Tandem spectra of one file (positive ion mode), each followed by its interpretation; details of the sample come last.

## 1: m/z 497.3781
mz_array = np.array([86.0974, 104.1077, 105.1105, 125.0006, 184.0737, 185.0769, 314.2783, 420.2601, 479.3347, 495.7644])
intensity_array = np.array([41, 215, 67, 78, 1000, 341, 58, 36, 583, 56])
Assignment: Tentatively the lipid LPC O-17:0 (C25H54NO6P, [M+H]+). The selected precursor is its M+1 isotope peak. Elutes at 1.6 min.

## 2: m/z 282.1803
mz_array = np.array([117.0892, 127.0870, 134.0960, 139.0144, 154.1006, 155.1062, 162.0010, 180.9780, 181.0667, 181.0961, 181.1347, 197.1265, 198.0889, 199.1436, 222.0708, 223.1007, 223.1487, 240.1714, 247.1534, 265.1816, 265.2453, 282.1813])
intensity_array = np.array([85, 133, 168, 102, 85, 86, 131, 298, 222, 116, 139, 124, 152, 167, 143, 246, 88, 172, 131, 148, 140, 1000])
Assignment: Fragments with one fitting formula: 134.0960 C9H12N+, 127.0870 C6H11N2O+. Elutes at 3.0 min.

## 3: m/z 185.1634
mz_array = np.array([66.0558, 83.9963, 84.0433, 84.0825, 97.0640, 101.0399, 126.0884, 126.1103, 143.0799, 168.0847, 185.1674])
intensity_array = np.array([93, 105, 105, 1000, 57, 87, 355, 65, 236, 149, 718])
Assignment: Ion formula probably C10H21N2O+. This spectrum alone may not be enough to confirm it. Some main peaks are unassigned, so the spectrum may be mixed. Elutes at 3.0 min.

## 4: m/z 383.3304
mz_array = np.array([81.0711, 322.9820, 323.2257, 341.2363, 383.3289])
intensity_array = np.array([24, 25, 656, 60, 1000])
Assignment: Ion formula probably C27H43O+. This spectrum alone may not be enough to confirm it. Elutes at 3.0 min.

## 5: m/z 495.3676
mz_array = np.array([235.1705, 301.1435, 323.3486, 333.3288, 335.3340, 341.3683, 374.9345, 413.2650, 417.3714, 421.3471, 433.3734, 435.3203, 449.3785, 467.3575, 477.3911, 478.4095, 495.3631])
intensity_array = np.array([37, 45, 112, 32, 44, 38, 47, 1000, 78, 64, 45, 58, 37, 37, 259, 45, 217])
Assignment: Ion formula C29H51O6+; adduct and structure open. This ion alone may not settle the call. Some main peaks are unassigned, so the spectrum may be mixed. Elutes at 3.9 min.

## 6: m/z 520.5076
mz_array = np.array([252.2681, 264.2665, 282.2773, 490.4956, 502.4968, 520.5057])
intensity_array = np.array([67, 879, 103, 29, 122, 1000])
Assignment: Losses from the precursor: H2O to 502.4968. Ion formula C34H66NO2+; adduct and structure open. Elutes at 5.8 min.

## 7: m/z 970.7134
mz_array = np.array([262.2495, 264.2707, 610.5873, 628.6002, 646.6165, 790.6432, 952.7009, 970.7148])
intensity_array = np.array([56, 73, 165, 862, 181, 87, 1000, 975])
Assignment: Losses from the precursor: H2O to 952.7009. Ion formula C54H100NO13+; adduct and structure open. Elutes at 7.3 min.

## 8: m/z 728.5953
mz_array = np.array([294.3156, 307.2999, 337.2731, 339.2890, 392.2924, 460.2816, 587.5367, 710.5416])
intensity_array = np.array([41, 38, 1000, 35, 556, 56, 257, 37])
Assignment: Ranked ion formulas (unconfirmed): C42H83NO6P+ 0.71; C49H78NO3+ 0.20. If right, neutral C42H82NO6P, [M+H]+. Elutes at 7.3 min.

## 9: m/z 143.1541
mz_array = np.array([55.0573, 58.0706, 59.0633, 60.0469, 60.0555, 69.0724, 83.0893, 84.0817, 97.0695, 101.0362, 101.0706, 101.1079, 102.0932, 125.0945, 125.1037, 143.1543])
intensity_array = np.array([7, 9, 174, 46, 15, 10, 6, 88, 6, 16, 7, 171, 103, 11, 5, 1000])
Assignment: Losses from the precursor: C3H6 to 101.1079, C3H9N to 84.0817. Ion C8H19N2+, likely [M+H]+ of C8H18N2; structure open. Elutes at 7.4 min.

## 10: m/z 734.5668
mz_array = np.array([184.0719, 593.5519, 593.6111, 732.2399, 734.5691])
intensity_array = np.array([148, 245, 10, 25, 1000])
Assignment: Losses from the precursor: C2H8NO4P to 593.5519. Ion formula probably C40H81NO8P+. Class: Glycerophospholipids. Elutes at 7.6 min.

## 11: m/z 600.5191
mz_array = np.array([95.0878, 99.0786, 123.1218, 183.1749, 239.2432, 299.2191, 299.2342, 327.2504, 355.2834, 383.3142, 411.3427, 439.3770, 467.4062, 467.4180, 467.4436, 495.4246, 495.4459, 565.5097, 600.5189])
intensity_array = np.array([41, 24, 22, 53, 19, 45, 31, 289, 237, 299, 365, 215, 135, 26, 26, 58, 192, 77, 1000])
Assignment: Ion formula C35H70NO6+; adduct and structure open. Elutes at 7.9 min.

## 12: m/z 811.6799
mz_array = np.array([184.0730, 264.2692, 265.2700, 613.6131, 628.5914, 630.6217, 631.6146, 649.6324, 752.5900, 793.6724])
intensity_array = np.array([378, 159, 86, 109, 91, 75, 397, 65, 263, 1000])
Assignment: Losses from the precursor: H2O to 793.6724, C6H12O6 to 631.6146. Elutes at 7.9 min.

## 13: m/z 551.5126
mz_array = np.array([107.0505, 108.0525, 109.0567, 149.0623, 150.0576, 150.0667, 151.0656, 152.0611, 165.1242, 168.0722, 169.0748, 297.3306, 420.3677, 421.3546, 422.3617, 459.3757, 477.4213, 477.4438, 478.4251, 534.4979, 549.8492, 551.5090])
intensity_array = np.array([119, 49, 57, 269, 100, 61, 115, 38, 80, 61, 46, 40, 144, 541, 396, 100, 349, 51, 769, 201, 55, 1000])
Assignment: Ranked ion formulas (unconfirmed): C34H67N2O3+ 0.23. Elutes at 8.2 min.

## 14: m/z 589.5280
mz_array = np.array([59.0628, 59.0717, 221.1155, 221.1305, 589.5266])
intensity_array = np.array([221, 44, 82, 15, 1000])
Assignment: Ion formula C37H69N2O3+; adduct and structure open. This ion alone may not settle the call. Elutes at 8.2 min.

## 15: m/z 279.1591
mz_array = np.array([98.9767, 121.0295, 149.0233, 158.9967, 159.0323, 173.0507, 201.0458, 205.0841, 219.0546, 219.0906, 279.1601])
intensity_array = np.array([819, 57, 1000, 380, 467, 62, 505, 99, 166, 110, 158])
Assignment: Reads as calcium adduct ion (CaC10H27N2O4+). Elutes at 8.3 min.

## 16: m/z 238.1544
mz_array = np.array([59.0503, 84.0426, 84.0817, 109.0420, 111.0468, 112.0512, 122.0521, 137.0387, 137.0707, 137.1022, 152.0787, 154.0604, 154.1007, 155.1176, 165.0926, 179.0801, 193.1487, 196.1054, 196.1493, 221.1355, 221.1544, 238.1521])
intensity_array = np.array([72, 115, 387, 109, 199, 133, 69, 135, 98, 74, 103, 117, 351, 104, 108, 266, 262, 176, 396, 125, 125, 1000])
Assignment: Losses from the precursor: C3H9N to 179.0801. Fragments with one fitting formula: 154.0604 C6H8N3O2+, 84.0817 C5H10N+. Often a marker: 84.0817 (lysine or pipecolate immonium); isomers are possible. Elutes at 8.5 min.

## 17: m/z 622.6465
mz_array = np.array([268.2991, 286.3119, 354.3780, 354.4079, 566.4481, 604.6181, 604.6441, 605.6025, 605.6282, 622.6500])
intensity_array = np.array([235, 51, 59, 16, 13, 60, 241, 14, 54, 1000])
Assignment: Ion formula C41H84NO2+; adduct and structure open. A better scan would help confirm this. Elutes at 9.1 min.

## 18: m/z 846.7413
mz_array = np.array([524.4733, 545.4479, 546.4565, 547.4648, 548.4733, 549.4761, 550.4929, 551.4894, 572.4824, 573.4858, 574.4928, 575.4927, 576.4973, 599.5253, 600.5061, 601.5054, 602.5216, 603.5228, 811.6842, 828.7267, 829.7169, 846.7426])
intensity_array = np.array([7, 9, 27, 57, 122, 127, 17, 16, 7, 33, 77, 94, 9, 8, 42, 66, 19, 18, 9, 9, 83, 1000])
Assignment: Losses from the precursor: NH3 to 829.7169. Ion formula probably C53H98NO6+. The selected precursor is its M+2 isotope peak. Elutes at 9.9 min.

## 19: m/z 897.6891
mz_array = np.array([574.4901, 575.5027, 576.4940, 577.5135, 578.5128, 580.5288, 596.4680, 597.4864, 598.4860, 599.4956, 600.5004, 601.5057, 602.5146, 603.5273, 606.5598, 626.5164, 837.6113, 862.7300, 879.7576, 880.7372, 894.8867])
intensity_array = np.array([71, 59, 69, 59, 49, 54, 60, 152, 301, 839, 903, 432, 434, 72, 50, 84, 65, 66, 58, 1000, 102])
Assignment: Ion formula probably C57H94NaO6+. This ion alone may not settle the call. Elutes at 9.9 min.

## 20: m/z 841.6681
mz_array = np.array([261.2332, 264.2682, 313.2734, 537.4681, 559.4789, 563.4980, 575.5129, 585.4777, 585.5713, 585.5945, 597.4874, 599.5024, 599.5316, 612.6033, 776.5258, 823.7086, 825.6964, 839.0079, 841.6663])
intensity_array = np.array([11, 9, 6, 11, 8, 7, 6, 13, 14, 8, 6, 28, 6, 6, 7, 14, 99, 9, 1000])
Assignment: Ion formula C51H94KO6+; adduct and structure open. This ion alone may not settle the call. Elutes at 10.1 min.

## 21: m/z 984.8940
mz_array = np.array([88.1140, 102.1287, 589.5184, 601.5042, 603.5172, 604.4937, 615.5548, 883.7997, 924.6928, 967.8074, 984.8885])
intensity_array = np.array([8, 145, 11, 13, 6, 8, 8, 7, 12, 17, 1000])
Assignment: Ion formula probably C63H118NO6+. Elutes at 10.5 min.

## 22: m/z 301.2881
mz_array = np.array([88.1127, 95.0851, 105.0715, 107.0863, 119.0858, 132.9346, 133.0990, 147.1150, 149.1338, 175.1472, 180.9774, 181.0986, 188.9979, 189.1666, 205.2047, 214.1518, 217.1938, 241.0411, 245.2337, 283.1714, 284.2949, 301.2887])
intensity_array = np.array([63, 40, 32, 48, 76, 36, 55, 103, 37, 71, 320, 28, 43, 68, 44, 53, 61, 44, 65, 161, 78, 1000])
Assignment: Fragments with one fitting formula: 119.0858 C9H11+, 107.0863 C8H11+, 95.0851 C7H11+, 88.1127 C5H14N+. Elutes at 10.7 min.

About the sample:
Organism: Homo sapiens
Material: plasma
Data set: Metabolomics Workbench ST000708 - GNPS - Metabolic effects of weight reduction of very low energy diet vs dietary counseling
